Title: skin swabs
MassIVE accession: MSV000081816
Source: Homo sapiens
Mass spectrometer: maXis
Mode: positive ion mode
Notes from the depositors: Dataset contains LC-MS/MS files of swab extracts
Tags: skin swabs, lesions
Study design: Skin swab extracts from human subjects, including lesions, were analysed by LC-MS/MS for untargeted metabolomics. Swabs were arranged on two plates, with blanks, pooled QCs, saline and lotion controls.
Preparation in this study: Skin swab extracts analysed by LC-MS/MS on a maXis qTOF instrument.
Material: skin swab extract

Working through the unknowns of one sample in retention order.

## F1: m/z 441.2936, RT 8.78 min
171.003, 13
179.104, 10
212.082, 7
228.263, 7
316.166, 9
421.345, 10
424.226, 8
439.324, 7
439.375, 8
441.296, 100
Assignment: Ion formula C26H42NaO4+; adduct and structure open. This ion alone may not settle the call.

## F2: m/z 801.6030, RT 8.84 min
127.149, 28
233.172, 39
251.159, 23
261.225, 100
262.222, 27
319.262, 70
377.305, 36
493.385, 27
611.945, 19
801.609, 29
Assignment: Low-mass fragments fit 127.149 C9H19+.

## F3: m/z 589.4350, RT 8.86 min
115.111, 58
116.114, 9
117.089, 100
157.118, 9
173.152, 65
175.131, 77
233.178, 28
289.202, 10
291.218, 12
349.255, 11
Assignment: No annotation.

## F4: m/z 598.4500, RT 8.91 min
115.110, 97 C7H15O+
117.089, 27
173.152, 100 C10H21O2+
185.132, 25 C14H17+
214.153, 56
231.195, 56 C13H27O3+
233.173, 24 C12H25O4+
243.174, 37 C17H23O+
347.277, 23 C19H39O5+
543.393, 24
Assignment: Best ion formula, uncertain: C30H64NO10+. A better scan would help confirm this.

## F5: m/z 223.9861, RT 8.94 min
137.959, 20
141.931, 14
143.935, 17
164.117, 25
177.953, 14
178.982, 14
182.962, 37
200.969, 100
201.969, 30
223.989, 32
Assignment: Reads as inorganic or metal-containing ion. A better scan would help confirm this.

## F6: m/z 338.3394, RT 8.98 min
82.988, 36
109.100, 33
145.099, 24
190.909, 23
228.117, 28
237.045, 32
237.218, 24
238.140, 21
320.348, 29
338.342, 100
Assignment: Best ion formula, uncertain: C22H44NO+. A better scan would help confirm this. Some main peaks are unassigned, so the spectrum may be mixed.

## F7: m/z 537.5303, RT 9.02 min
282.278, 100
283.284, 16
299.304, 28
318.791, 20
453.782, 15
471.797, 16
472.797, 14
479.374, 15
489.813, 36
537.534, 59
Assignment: Best ion formula, uncertain: C34H69N2O2+. A better scan would help confirm this.

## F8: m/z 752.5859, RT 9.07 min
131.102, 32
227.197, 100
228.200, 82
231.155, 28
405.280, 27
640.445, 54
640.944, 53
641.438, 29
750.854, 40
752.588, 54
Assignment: Best ion formula, uncertain: C40H82NO11+. A better scan would help confirm this. Some main peaks are unassigned, so the spectrum may be mixed.

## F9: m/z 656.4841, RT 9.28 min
81.030, 23
115.112, 82 C7H15O+
117.089, 50
173.152, 100 C10H21O2+
214.155, 36
231.194, 57 C13H27O3+
233.171, 30
243.173, 24 C17H23O+
291.213, 26
347.275, 28
Assignment: C33H70NO11+; most likely C33H66O11 as [M+NH4]+. No structure assigned.

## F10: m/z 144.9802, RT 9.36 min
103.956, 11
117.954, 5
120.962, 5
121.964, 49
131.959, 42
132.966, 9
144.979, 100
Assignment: Reads as inorganic or metal-containing ion.

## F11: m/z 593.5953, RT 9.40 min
141.158, 7
283.275, 8 C17H35N2O+
309.325, 23 C20H41N2+
310.309, 100 C20H40NO+
311.311, 13
327.339, 45 C20H43N2O+
576.561, 9
590.396, 8
591.488, 9
593.604, 89 C38H77N2O2+ (precursor)
Assignment: Best ion formula, uncertain: C38H77N2O2+.
Possible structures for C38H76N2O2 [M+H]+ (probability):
- CCCCCCCCCCCCCCCCCC(=O)NCCNC(=O)CCCCCCCCCCCCCCCCC, p=0.43
- something else, p=0.57

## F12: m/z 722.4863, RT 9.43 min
383.137, 13 C22H24O4P+
439.203, 34 C26H32O4P+
495.265, 45 C30H40O4P+
496.270, 17
551.326, 21 C34H48O4P+
607.389, 31 C38H56O4P+
608.400, 12
663.452, 100 C42H64O4P+
664.463, 46
685.430, 16
Assignment: Best ion formula, uncertain: C44H69NO5P+.

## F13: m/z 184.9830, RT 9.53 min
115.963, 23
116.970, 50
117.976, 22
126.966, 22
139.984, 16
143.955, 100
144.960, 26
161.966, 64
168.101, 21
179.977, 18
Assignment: Reads as inorganic or metal-containing ion.

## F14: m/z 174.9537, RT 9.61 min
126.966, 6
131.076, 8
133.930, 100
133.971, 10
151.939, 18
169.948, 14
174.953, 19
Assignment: Reads as inorganic or metal-containing ion. A better scan would help confirm this.

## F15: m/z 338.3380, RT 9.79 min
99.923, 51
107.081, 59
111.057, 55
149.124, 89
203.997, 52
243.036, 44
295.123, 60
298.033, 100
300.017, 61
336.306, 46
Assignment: Best ion formula, uncertain: C22H44NO+. A better scan would help confirm this. Some main peaks are unassigned, so the spectrum may be mixed.

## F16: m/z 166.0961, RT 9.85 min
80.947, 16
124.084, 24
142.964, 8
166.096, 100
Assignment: Ion formula C8H12N3O+; adduct and structure open. A better scan would help confirm this.

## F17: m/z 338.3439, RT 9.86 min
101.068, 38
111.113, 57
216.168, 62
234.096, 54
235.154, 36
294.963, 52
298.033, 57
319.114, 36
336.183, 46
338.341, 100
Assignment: Best ion formula, uncertain: C22H44NO+. A better scan would help confirm this. Some main peaks are unassigned, so the spectrum may be mixed.

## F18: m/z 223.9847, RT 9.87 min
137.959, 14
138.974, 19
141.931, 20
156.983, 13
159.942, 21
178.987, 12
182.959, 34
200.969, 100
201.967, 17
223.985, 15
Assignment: Reads as inorganic or metal-containing ion. A better scan would help confirm this.

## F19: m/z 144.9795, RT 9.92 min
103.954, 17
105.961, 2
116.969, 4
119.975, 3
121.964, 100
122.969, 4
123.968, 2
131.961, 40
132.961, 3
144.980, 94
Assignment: Reads as inorganic or metal-containing ion.

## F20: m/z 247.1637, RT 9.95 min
90.972, 3
118.095, 3
124.085, 100 C6H10N3+
138.069, 4
164.001, 3
174.985, 4
201.111, 4
206.059, 3
206.139, 12 C10H16N5+
247.165, 46 C12H19N6+ (precursor)
Assignment: Ion formula C12H19N6+; adduct and structure open. A better scan would help confirm this.

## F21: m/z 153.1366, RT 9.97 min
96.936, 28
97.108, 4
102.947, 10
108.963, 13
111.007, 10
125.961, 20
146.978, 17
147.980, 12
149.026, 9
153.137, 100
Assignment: Best ion formula, uncertain: C9H17N2+. A better scan would help confirm this.

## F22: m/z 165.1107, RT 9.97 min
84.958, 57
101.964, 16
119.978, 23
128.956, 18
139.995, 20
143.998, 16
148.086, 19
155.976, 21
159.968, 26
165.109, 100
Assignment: Best ion formula, uncertain: C6H14N4Na+. A better scan would help confirm this. Some main peaks are unassigned, so the spectrum may be mixed.

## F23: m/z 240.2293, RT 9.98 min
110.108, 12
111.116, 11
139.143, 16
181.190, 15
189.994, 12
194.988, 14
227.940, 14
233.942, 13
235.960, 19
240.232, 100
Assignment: Best ion formula, uncertain: C15H30NO+. A better scan would help confirm this.

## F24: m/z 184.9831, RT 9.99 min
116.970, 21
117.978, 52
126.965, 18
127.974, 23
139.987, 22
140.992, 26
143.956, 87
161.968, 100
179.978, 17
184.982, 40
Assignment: Reads as inorganic or metal-containing ion.

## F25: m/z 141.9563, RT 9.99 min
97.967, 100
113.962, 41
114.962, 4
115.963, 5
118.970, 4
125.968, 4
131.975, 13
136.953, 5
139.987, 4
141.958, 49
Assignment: Reads as inorganic or metal-containing ion.

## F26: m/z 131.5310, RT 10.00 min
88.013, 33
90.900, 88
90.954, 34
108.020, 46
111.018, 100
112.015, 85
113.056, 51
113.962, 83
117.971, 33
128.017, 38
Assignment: Reads as inorganic or metal-containing ion. A better scan would help confirm this.

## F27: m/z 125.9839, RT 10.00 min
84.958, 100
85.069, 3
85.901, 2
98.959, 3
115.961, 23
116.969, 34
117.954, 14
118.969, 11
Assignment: Reads as inorganic or metal-containing ion.
